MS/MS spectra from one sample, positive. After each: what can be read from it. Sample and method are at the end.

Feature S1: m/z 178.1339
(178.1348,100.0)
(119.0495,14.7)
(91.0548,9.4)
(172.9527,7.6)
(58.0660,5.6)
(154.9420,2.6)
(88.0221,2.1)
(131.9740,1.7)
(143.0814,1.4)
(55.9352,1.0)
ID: Ion formula probably C10H16N3+. This spectrum alone may not be enough to confirm it. tR 2.1 min.

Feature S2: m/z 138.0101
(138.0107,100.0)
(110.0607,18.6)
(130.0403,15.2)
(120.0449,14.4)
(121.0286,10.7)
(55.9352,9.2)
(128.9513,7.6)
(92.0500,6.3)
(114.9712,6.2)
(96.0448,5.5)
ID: Formula: undetermined. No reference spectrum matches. tR 2.2 min.

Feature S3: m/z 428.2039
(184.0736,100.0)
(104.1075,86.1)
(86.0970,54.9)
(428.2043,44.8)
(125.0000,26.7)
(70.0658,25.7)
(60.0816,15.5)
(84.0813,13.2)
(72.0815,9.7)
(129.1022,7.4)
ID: Probably LPC 9:1;O2, C17H34NO9P, as [M+H]+. (p = 0.76). tR 2.3 min.
Peak assignments: 60.0816 C3H10N+; 70.0658 C4H8N+; 72.0815 C4H10N+; 84.0813 C5H10N+; 86.0970 C5H12N+; 104.1075 C5H14NO+; 125.0000 C2H6O4P+; 184.0736 C5H15NO4P+; 428.2043 precursor

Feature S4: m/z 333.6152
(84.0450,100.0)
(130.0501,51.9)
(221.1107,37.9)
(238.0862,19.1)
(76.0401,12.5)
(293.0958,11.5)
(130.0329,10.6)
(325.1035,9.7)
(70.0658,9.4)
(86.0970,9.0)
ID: By mass alone: 130.0501 C5H8NO3+, 86.0970 C5H12N+, 84.0450 C4H6NO+, 76.0401 C2H6NO2+, 70.0658 C4H8N+. Commonly read as 84.0450 (glutamate or glutamine fragment), though other structures fit. Formula: undetermined. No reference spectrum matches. tR 2.3 min.

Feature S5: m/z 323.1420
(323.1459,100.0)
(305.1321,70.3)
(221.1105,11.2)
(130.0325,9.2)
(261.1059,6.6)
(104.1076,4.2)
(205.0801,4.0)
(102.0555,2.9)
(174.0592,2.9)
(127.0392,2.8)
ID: Ranked ion formulas (unconfirmed): C16H23N2O3S+, score 0.73. Top candidate: [M+H]+ of C16H22N2O3S. If C16H23N2O3S+: peaks explained: 305.1321 C16H21N2O2S+, 261.1059 C14H17N2OS+, 205.0801 C11H13N2S+, 174.0592 C7H12NO2S+, 130.0325 C5H8NOS+, 104.1076 C5H14NO+, 102.0555 C4H8NO2+. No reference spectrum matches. tR 2.3 min.

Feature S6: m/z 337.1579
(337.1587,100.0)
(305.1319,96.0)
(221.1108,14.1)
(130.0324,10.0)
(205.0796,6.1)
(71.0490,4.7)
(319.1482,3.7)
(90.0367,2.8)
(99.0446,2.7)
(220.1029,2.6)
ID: Ranked ion formulas (unconfirmed): C17H25N2O3S+, score 0.20. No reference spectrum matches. tR 2.4 min.

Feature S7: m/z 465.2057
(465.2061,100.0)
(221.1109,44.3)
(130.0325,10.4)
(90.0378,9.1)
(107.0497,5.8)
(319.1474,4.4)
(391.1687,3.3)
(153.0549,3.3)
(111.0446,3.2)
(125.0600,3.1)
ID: By mass alone: 125.0600 C7H9O2+, 111.0446 C6H7O2+, 107.0497 C7H7O+. Ranked ion formulas (unconfirmed): C23H33N2O6S+, score 0.16. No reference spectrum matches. tR 2.4 min.

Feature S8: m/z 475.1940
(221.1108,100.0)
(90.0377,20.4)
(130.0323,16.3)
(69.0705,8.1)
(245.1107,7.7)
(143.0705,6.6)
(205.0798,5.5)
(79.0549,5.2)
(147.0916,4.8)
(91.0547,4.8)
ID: By mass alone: 79.0549 C6H7+, 69.0705 C5H9+. Formula: undetermined. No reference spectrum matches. tR 2.4 min.

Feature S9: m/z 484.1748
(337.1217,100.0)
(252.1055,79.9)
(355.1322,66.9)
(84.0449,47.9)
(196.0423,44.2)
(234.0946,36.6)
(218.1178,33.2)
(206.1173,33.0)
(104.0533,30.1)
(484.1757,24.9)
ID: By mass alone: 84.0449 C4H6NO+. Commonly read as 84.0449 (glutamate or glutamine fragment), though other structures fit. Formula: undetermined. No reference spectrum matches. tR 2.5 min.

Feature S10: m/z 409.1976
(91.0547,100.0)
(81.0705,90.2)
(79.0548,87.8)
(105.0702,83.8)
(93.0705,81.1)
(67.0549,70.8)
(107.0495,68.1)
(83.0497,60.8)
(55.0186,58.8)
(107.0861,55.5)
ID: Ion formula probably C23H30NaO5+. (p = 0.52). tR 2.5 min.
Peak assignments: 55.0186 C3H3O+; 67.0549 C5H7+; 79.0548 C6H7+; 81.0705 C6H9+; 83.0497 C5H7O+; 91.0547 C7H7+; 93.0705 C7H9+; 105.0702 C8H9+; 107.0495 C7H7O+; 107.0861 C8H11+

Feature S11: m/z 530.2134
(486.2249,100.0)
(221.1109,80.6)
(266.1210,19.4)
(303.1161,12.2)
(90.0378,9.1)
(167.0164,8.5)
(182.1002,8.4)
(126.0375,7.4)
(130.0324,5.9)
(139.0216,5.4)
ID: Ranked ion formulas (unconfirmed): C27H36N3O4S2+, score 0.11. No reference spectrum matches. tR 2.6 min.

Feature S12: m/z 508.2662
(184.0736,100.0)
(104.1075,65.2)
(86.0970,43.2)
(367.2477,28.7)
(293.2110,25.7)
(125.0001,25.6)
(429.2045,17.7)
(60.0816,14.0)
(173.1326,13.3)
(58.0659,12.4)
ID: By mass alone: 173.1326 C13H17+, 104.1075 C5H14NO+, 86.0970 C5H12N+, 60.0816 C3H10N+, 58.0659 C3H8N+. Commonly read as 104.1075 (choline), though other structures fit. Ranked ion formulas (unconfirmed): C23H43NO9P+, score 0.44. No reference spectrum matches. tR 2.7 min.

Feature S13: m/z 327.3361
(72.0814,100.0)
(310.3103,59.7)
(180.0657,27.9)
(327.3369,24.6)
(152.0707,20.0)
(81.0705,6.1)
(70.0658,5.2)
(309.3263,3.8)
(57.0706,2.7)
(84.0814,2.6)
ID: Likely formula C20H42N2O ([M+H]+, ion C20H43N2O+). tR 2.7 min.

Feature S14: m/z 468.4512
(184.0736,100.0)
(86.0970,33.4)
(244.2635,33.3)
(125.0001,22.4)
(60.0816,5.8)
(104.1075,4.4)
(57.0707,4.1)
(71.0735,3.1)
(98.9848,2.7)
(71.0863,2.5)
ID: By mass alone: 86.0970 C5H12N+, 60.0816 C3H10N+. Formula: undetermined. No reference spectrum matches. tR 2.8 min.

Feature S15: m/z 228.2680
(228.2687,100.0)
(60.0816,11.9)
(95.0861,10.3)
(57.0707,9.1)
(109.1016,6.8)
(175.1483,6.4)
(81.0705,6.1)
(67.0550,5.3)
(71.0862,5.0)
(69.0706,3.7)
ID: Composition C15H34N+; not identified further. tR 2.8 min.

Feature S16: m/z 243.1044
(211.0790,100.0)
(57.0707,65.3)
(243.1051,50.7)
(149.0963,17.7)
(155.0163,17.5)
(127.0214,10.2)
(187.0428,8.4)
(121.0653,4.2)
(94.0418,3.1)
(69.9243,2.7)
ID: Ion formula probably C12H19O3S+. (p = 0.66). tR 2.8 min.
Peak assignments: 57.0707 C4H9+; 121.0653 C8H9O+; 127.0214 C6H7OS+; 149.0963 C10H13O+ (loss of C2H6O2S); 155.0163 C7H7O2S+ (loss of C5H12O); 187.0428 C8H11O3S+ (loss of C4H8); 211.0790 C11H15O2S+ (loss of CH4O); 243.1051 precursor

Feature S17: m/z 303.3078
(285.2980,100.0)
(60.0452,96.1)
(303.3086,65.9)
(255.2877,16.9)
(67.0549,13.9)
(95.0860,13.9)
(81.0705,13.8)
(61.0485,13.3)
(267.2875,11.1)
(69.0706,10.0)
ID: Ion formula probably C18H40NO2+. What was isolated is the M+1 isotope of that ion. (p = 0.72). tR 2.9 min.

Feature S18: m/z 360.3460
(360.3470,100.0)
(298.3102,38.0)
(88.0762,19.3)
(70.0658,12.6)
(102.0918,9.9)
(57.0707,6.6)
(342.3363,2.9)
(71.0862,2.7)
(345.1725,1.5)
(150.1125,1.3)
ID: Likely formula C21H45NO3 ([M+H]+, ion C21H46NO3+). (p = 0.99). tR 2.9 min.
Candidates for C21H45NO3 [M+H]+, with the chance of each: 22% CCCCCCCCCCCCCCCN(CCO)CCOCCO (in silico); 78% other
Peak assignments: 57.0707 C4H9+; 70.0658 C4H8N+; 71.0862 C5H11+; 88.0762 C4H10NO+; 102.0918 C5H12NO+; 360.3470 precursor

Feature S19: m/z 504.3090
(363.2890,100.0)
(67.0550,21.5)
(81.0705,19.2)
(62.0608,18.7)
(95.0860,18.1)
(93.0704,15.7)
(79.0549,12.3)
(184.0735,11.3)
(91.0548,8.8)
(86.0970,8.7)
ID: Composition C25H47NO7P+; not identified further. May be an in-source fragment. (p = 1.00). tR 2.9 min.
Peak assignments: 62.0608 C2H8NO+; 67.0550 C5H7+; 79.0549 C6H7+; 81.0705 C6H9+; 86.0970 C5H12N+; 91.0548 C7H7+; 93.0704 C7H9+; 95.0860 C7H11+; 184.0735 C5H15NO4P+

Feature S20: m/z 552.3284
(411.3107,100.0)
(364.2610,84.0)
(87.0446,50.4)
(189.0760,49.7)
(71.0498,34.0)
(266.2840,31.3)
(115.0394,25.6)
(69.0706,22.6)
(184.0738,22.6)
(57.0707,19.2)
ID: Ion formula probably C26H51NO9P+. Likely class: Glycerophospholipids. (p = 0.87). tR 3.0 min.
Peak assignments: 57.0707 C4H9+; 69.0706 C5H9+; 71.0498 C4H7O+; 87.0446 C4H7O2+; 115.0394 C5H7O3+; 184.0738 C5H15NO4P+; 189.0760 C8H13O5+; 364.2610 C18H39NO4P+; 411.3107 C24H43O5+

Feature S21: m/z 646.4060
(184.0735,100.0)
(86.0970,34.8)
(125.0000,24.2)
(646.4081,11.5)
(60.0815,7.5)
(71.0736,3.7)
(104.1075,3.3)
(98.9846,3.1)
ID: Ion formula probably C33H61NO9P+. tR 3.0 min.
Peak assignments: 60.0815 C3H10N+; 86.0970 C5H12N+; 125.0000 C2H6O4P+; 184.0735 C5H15NO4P+; 646.4081 precursor

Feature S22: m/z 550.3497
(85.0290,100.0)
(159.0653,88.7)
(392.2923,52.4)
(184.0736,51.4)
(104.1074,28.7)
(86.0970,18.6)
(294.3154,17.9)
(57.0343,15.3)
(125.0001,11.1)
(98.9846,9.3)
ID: Ion formula probably C27H53NO8P+. Likely class: Glycerophospholipids. (p = 0.69). tR 3.1 min.
Peak assignments: 57.0343 C3H5O+; 85.0290 C4H5O2+; 86.0970 C5H12N+; 98.9846 H4O4P+; 104.1074 C5H14NO+; 125.0001 C2H6O4P+; 159.0653 C7H11O4+; 184.0736 C5H15NO4P+; 294.3154 C20H40N+; 392.2923 C20H43NO4P+

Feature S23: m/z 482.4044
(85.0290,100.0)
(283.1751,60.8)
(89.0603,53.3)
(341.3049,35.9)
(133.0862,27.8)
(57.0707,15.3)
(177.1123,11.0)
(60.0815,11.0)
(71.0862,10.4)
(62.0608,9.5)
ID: Likely formula C25H52O7 ([M+NH4]+, ion C25H56NO7+). (p = 0.79). tR 3.2 min.
Candidates for C25H52O7 [M+NH4]+, with the chance of each: 30% CCCCCCCCCCCCCOCCOCCOCCOCCOCCOCCO; 6% CCCCCCCCCCCC(C)OCCOCCOCCOCCOCCOCCO (in silico); 64% other
Peak assignments: 57.0707 C4H9+; 71.0862 C5H11+; 85.0290 C4H5O2+; 283.1751 C12H27O7+

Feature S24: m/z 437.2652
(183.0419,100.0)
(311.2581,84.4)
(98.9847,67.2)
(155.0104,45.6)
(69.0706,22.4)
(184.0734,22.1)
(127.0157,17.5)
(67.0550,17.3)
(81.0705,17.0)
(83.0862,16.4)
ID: By mass alone: 83.0862 C6H11+, 81.0705 C6H9+, 69.0706 C5H9+, 67.0550 C5H7+. Formula: undetermined. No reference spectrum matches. tR 3.3 min.

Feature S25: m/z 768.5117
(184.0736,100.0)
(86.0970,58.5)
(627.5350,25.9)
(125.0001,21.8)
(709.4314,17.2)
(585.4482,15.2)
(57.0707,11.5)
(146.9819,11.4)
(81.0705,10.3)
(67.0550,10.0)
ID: Ion formula probably C40H76NNaO9P+. This ion alone may not settle the call. (p = 0.80). tR 3.5 min.
Peak assignments: 57.0707 C4H9+; 67.0550 C5H7+; 81.0705 C6H9+; 86.0970 C5H12N+; 146.9819 C2H5NaO4P+; 627.5350 C39H72NaO4+

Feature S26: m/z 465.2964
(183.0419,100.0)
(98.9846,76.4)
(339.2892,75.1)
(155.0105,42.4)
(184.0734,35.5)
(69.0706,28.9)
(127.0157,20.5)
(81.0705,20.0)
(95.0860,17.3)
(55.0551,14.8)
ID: By mass alone: 95.0860 C7H11+, 81.0705 C6H9+, 69.0706 C5H9+, 55.0551 C4H7+. Formula: undetermined. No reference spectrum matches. tR 3.7 min.

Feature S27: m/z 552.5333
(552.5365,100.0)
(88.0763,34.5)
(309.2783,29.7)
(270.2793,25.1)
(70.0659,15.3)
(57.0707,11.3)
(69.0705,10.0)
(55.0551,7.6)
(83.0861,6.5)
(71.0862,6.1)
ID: Ion formula probably C35H70NO3+. (p = 0.80). tR 3.8 min.
Peak assignments: 55.0551 C4H7+; 57.0707 C4H9+; 69.0705 C5H9+; 70.0659 C4H8N+; 71.0862 C5H11+; 83.0861 C6H11+; 88.0763 C4H10NO+; 270.2793 C17H36NO+; 552.5365 precursor

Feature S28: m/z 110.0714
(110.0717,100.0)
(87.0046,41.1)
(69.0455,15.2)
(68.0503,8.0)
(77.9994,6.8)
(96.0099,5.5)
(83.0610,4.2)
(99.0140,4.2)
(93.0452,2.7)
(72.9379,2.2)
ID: Ion formula probably C5H8N3+. tR 4.0 min.

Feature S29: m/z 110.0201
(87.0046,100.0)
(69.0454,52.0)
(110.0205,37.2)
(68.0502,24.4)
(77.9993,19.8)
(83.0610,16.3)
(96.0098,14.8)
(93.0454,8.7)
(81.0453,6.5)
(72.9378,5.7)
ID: Formula: undetermined. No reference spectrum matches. tR 4.0 min.

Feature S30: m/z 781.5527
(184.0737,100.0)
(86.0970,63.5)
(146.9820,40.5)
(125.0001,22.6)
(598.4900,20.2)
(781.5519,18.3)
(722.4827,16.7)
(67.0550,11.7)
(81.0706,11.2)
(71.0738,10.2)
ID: Ion formula probably C42H80NNaO8P+. What was isolated is the M+1 isotope of that ion. (p = 0.72). tR 4.0 min.

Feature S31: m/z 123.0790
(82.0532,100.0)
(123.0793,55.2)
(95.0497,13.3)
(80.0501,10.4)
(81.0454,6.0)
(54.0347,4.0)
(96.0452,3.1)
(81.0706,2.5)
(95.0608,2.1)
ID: By mass alone: 95.0497 C6H7O+, 81.0454 C4H5N2+, 80.0501 C5H6N+. Formula: undetermined. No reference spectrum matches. tR 4.4 min.

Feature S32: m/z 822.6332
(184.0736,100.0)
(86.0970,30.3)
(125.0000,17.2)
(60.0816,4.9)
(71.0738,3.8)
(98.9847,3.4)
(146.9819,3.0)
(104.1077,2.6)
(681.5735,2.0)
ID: Probably PC O-40:5, C48H88NO7P, as [M+H]+. (p = 0.89). tR 4.6 min.
Peak assignments: 60.0816 C3H10N+; 86.0970 C5H12N+; 125.0000 C2H6O4P+; 184.0736 C5H15NO4P+

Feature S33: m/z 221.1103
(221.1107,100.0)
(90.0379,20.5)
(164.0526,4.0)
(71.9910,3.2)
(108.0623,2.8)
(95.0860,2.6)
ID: Likely Xylazine, Cc1cccc(C)c1NC1=NCCCS1 (C12H16N2S, [M+H]+). (p = 0.89). tR 4.9 min.
Candidates for C12H16N2S [M+H]+, with the chance of each: 89% Xylazine, Cc1cccc(C)c1NC1=NCCCS1; 11% other
Peak assignments: 71.9910 C2H2NS+; 90.0379 C3H8NS+; 95.0860 C7H11+; 164.0526 C9H10NS+ (loss of C3H7N); 221.1107 precursor

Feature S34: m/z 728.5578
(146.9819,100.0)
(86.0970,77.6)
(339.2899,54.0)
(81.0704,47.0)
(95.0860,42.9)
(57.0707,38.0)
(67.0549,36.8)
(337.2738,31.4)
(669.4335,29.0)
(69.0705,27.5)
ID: Likely formula C41H78NO7P ([M+H]+, ion C41H79NO7P+). Likely class: Glycerophospholipids. A better scan would help confirm this. (p = 0.80). tR 5.5 min.
Peak assignments: 57.0707 C4H9+; 67.0549 C5H7+; 69.0705 C5H9+; 81.0704 C6H9+; 86.0970 C5H12N+; 95.0860 C7H11+; 337.2738 C21H37O3+; 339.2899 C21H39O3+

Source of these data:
Organism or sample type: Mus musculus
MS platform: Q Exactive Plus
Preparation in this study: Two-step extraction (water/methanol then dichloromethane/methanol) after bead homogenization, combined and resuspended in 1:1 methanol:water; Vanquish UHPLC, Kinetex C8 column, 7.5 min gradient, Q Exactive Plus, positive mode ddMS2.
Treatment: influenza A virus infection
Health: influenza
Latitude and longitude as deposited: 35.19 N, 97.44 W
Material: lung tissue
Extract: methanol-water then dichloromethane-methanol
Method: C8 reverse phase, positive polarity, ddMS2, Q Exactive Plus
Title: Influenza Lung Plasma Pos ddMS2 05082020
